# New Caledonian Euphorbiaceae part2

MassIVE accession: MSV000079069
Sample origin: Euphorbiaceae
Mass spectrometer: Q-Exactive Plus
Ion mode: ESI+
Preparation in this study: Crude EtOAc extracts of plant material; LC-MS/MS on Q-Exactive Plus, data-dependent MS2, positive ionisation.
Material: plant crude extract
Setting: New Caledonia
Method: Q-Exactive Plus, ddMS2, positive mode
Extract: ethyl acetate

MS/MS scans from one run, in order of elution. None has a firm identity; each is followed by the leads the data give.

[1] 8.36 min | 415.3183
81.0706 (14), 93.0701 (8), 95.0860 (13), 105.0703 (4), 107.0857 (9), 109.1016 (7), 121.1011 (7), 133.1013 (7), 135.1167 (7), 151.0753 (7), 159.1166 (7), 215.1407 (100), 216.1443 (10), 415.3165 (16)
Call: Small ions: 159.1166 C12H15+, 109.1016 C8H13+, 107.0857 C8H11+, 95.0860 C7H11+, 93.0701 C7H9+, 81.0706 C6H9+.

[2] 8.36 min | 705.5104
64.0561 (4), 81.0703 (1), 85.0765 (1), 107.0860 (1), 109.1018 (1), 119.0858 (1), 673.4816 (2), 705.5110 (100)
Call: Small ions: 119.0858 C9H11+, 109.1018 C8H13+, 107.0860 C8H11+, 85.0765 C4H9N2+, 81.0703 C6H9+.

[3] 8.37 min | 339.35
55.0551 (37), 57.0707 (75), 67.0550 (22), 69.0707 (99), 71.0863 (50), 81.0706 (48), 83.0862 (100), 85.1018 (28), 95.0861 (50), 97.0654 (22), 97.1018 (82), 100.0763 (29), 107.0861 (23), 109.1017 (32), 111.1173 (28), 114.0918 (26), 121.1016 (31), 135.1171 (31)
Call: Small ions: 114.0918 C6H12NO+, 111.1173 C8H15+, 109.1017 C8H13+, 107.0861 C8H11+, 100.0763 C5H10NO+, 97.1018 C7H13+, 97.0654 C6H9O+, 95.0861 C7H11+, 85.1018 C6H13+, 83.0862 C6H11+, 81.0706 C6H9+, 71.0863 C5H11+, 69.0707 C5H9+, 67.0550 C5H7+.

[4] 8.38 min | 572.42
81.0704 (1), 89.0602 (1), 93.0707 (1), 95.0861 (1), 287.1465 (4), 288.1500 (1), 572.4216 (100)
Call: Small ions: 95.0861 C7H11+, 93.0707 C7H9+, 89.0602 C4H9O2+, 81.0704 C6H9+. Possible markers: 89.0602 (polyethylene glycol unit).

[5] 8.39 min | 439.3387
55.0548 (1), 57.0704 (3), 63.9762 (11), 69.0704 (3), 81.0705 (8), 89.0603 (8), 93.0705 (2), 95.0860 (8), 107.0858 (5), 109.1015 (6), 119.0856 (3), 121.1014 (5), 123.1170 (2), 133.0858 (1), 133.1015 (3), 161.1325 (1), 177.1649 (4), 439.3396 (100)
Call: Small ions: 161.1325 C12H17+, 123.1170 C9H15+, 119.0856 C9H11+, 109.1015 C8H13+, 107.0858 C8H11+, 95.0860 C7H11+, 93.0705 C7H9+, 89.0603 C4H9O2+, 81.0705 C6H9+, 69.0704 C5H9+, 57.0704 C4H9+, 55.0548 C4H7+. Possible markers: 89.0603 (polyethylene glycol unit).

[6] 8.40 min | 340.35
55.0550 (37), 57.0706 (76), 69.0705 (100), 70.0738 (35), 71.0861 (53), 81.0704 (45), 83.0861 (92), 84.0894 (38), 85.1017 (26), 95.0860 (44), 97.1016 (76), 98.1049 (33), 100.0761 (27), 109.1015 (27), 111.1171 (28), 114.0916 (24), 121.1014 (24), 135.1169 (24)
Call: Small ions: 114.0916 C6H12NO+, 111.1171 C8H15+, 109.1015 C8H13+, 100.0761 C5H10NO+, 97.1016 C7H13+, 95.0860 C7H11+, 85.1017 C6H13+, 83.0861 C6H11+, 81.0704 C6H9+, 71.0861 C5H11+, 69.0705 C5H9+, 57.0706 C4H9+, 55.0550 C4H7+.

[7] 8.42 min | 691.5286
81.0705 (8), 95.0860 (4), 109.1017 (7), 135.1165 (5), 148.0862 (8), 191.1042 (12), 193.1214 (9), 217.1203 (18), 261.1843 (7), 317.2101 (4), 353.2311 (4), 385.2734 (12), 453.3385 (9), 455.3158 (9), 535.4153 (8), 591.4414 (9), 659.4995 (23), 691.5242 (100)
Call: Small ions: 109.1017 C8H13+, 95.0860 C7H11+, 81.0705 C6H9+.

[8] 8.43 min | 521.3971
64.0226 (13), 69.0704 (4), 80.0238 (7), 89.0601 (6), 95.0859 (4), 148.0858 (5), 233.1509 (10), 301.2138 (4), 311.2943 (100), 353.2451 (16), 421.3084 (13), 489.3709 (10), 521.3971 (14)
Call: Small ions: 89.0601 C4H9O2+, 80.0238 C3H2N3+.
